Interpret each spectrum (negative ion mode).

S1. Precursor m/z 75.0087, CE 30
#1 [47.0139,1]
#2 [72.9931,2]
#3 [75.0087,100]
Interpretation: Ion formula C2H3O3-; adduct and structure open. Possibly formed in the source. Observed at 0.1 min.

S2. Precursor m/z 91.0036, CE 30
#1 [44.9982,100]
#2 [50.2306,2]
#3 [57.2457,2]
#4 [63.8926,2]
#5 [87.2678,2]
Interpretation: Ion formula C2H3O4-; adduct and structure open. This scan alone may not settle the call. Observed at 0.1 min.
Peak assignments: m/z 44.9982 CHO2-

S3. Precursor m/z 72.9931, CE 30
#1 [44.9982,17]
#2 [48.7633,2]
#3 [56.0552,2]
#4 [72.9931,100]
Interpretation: Ion formula C2HO3-; adduct and structure open. This scan alone may not settle the call. Observed at 0.1 min.
Chance of each structure for C2H2O3 [M-H]-: glyoxylate, O=CC(=O)O: 0.14; other: 0.86
Peak assignments: m/z 72.9931 C2HO3- (precursor); m/z 44.9982 CHO2-

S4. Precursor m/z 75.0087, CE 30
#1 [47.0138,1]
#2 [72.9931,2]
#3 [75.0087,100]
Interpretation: Ion formula C2H3O3-; adduct and structure open. Possibly formed in the source. Observed at 0.2 min.

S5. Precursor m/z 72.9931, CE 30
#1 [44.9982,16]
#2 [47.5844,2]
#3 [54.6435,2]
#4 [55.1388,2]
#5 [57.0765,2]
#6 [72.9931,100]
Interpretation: Ion C2HO3-, likely [M-H]- of C2H2O3; structure open. Observed at 0.2 min.
Chance of each structure for C2H2O3 [M-H]-: glyoxylate, O=CC(=O)O: 0.17; 2,4-dioxabicyclo[1.1.0]butan-1-ol, OC12OC1O2: 0.07; 3-hydroxyoxiran-2-one, O=C1OC1O: 0.07; dioxet-3-ol, Oc1coo1: 0.05; other: 0.64
Peak assignments: m/z 72.9931 C2HO3- (precursor); m/z 44.9982 CHO2-

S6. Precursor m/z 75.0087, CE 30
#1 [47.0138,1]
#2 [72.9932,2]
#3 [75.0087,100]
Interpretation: Ion formula C2H3O3-; adduct and structure open. Possibly formed in the source. Observed at 0.2 min.

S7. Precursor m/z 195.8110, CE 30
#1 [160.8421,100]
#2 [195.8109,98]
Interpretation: Reads as inorganic or metal-containing ion. Observed at 0.3 min.

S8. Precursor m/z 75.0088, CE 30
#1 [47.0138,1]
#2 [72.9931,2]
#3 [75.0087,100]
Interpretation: Ion formula C2H3O3-; adduct and structure open. Possibly formed in the source. Observed at 0.3 min.

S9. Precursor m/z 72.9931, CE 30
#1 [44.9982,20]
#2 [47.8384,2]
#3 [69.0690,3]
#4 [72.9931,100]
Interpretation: Ion formula C2HO3-; adduct and structure open. This scan alone may not settle the call. Observed at 0.4 min.
Chance of each structure for C2H2O3 [M-H]-: glyoxylate, O=CC(=O)O: 0.14; other: 0.86
Peak assignments: m/z 72.9931 C2HO3- (precursor); m/z 44.9982 CHO2-

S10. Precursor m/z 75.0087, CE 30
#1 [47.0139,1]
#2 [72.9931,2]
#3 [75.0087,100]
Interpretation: Ion formula C2H3O3-; adduct and structure open. Possibly formed in the source. Observed at 0.4 min.

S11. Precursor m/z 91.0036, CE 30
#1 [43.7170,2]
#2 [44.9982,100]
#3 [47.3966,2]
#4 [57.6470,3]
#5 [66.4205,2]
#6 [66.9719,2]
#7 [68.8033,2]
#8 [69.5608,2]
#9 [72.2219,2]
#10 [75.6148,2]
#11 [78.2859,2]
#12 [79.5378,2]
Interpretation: Ion formula C2H3O4-; adduct and structure open. This scan alone may not settle the call. Observed at 0.4 min.
Peak assignments: m/z 44.9982 CHO2-

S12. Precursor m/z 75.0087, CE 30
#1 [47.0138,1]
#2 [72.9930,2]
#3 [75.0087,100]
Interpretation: Ion formula C2H3O3-; adduct and structure open. Possibly formed in the source. Observed at 0.4 min.

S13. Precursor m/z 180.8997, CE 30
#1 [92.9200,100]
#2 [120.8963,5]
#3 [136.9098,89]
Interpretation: Reads as inorganic or metal-containing ion. Observed at 0.5 min.

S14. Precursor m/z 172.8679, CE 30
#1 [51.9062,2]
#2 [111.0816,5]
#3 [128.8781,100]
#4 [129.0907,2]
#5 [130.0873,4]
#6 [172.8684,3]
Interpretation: Reads as inorganic or metal-containing ion. Observed at 0.5 min.

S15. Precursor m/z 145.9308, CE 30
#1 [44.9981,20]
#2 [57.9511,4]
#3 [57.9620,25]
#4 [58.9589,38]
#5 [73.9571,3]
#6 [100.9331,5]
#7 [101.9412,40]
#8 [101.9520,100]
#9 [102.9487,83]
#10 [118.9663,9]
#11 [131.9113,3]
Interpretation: Reads as inorganic or metal-containing ion. Observed at 0.5 min.

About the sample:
Sample origin: Lacticaseibacillus casei
MS platform: Thermo Orbitrap Exploris 120
Medium: MRS
Time: 2 hours
Method: negative ion mode, reversed phase
Material: bacterial cells
Genotype: wild type
Treatment: hydrogen peroxide oxidative stress
Dose: 1.5 mM
Study: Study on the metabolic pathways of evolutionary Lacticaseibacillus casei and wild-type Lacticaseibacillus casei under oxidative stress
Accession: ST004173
